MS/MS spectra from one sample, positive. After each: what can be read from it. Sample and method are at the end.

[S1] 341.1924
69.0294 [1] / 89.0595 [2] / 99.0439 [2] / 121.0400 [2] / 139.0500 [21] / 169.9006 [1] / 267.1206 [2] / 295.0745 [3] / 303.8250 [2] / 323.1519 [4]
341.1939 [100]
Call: Best ion formula, uncertain: C16H30NaO6+. A better scan would help confirm this. RT 2.4 min.

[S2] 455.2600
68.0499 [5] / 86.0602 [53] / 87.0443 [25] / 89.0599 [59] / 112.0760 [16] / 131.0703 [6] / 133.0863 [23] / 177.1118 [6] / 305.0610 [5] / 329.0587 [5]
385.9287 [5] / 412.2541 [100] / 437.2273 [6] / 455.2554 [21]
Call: Neutral losses: HNCO to 412.2541. Small ions: 133.0863 C6H13O3+, 131.0703 C6H11O3+, 112.0760 C6H10NO+, 89.0599 C4H9O2+, 87.0443 C4H7O2+, 86.0602 C4H8NO+, 68.0499 C4H6N+. Commonly read as 133.0863 (polyethylene glycol unit), 89.0599 (polyethylene glycol unit), though other structures fit. Ranked ion formulas (unconfirmed): C19H39N2O10+ (75% of fragment height). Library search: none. RT 2.4 min.

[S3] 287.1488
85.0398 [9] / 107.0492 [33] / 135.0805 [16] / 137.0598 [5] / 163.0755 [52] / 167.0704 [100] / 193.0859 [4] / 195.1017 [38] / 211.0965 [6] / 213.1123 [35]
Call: Tentatively COc1cc(CCCO)cc(OC)c1OC(CO)CO (C14H22O6, [M+H]+). (p = 0.68). RT 2.3 min.
Annotated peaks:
213.1123 = C11H17O4+
211.0965 = C11H15O4+
195.1017 = C11H15O3+
193.0859 = C11H13O3+
167.0704 = C9H11O3+
137.0598 = C8H9O2+
135.0805 = C9H11O+
107.0492 = C7H7O+
Possible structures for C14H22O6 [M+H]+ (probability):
COc1cc(CCCO)cc(OC)c1OC(CO)CO, p=0.68
not listed, p=0.32

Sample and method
Species: Homo sapiens
Acquired on: Q Exactive
Preparation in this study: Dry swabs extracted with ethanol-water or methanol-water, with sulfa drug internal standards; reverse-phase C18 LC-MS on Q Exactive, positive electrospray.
Sample metadata: clinical group: Staphylococcus aureus device infection; time: day 5; method: C18 reverse phase, positive ESI, Q Exactive; treatment: bacteriophage therapy with antibiotics; material: skin swab; extract: ethanol-water (1:1)
Project: Bacteriophage
